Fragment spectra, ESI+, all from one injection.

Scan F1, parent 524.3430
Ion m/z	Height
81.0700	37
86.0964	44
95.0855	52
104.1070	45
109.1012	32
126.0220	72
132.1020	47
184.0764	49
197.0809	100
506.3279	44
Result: By mass alone: 109.1012 C8H13+, 104.1070 C5H14NO+, 95.0855 C7H11+, 86.0964 C5H12N+, 81.0700 C6H9+. Candidate ion formulas, none certain: C29H50NO5S+, score 0.15. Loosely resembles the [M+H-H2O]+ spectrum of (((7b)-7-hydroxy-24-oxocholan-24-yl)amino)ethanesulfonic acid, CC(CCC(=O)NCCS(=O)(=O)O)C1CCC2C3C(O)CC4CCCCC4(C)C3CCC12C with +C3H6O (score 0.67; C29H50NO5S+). Retention time: 286 s.

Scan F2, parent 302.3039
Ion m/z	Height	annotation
57.0703	18	C4H9+
71.0858	14	C5H11+
81.0700	11	C6H9+
85.1013	9	C6H13+
95.0855	16	C7H11+
109.1013	11	C8H13+
123.1184	9
180.1019	17
285.2421	10
302.3045	100	precursor
Result: Ion formula C18H40NO2+; adduct and structure open. This scan alone may not settle the call. (p = 0.91). Retention time: 295 s.

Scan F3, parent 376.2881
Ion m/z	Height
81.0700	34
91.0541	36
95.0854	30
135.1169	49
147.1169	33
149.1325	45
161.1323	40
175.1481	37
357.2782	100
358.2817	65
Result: By mass alone: 161.1323 C12H17+, 149.1325 C11H17+, 147.1169 C11H15+, 135.1169 C10H15+, 95.0854 C7H11+, 91.0541 C7H7+, 81.0700 C6H9+. Retention time: 296 s.

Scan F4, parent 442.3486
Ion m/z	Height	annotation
57.0703	17	C4H9+
60.0812	28	C3H10N+
81.0700	18	C6H9+
85.0285	91	C4H5O2+
95.0855	15	C7H11+
109.1012	16	C8H13+
141.1275	17	C9H17O+
149.0961	45	C10H13O+
299.2572	16	C18H35O3+
442.3524	100	precursor
Result: C25H48NO5+; most likely C25H47NO5 as [M+H]+. No structure assigned. (p = 0.83). Retention time: 301 s.

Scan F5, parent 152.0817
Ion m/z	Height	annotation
70.0654	19	C4H8N+
85.0760	15	C4H9N2+
95.0603	16	C5H7N2+
110.0713	58	C5H8N3+
111.0792	100
111.0912	30
112.0870	75
124.0870	11	C6H10N3+
136.0870	18
152.0818	15	precursor
Result: C7H10N3O+; most likely C7H9N3O as [M+H]+. No structure assigned. (p = 0.80). Retention time: 350 s.

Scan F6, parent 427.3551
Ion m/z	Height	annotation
69.0702	9	C5H9+
83.0856	4	C6H11+
149.0962	3
164.0832	11	C10H12O2+•
165.0910	100	C10H13O2+
166.0943	6
177.0910	3
191.1067	3
205.1224	8	C13H17O2+
427.3568	3	precursor
Result: C29H47O2+; most likely C29H46O2 as [M+H]+. No structure assigned. (p = 0.84). Retention time: 360 s.
Candidates for C29H46O2 [M+H]+, with the chance of each: 0.49 CC(C)=CCCC(C)=CCCC(C)CCCC1(C)CCc2c(C)c(O)c(C)c(C)c2O1; 0.51 none of these

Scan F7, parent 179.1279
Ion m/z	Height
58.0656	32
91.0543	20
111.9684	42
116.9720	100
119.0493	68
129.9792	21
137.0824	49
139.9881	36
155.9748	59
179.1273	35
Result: Ion formula probably C9H15N4+. Retention time: 466 s.

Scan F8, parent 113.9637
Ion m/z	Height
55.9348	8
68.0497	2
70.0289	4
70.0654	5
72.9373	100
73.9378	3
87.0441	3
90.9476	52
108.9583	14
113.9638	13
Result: Reads as iron adduct ion (FeC2H4NO+). (p = 0.97). Retention time: 540 s.

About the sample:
Organism: Mus musculus
Acquired on: Q-Exactive
Preparation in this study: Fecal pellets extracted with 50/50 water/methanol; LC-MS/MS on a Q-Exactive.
Genotype: LDLR knockout
Dose: 4 weeks
Time: collection 7
Medium: high-fat diet
Material: feces
Cage: 11
Latitude and longitude as deposited: 32.84 N, 117.26 W
Treatment: room air control
Extract: 50/50 water/methanol
Setting: On counter
Title: Mouse Fecal Metabolites
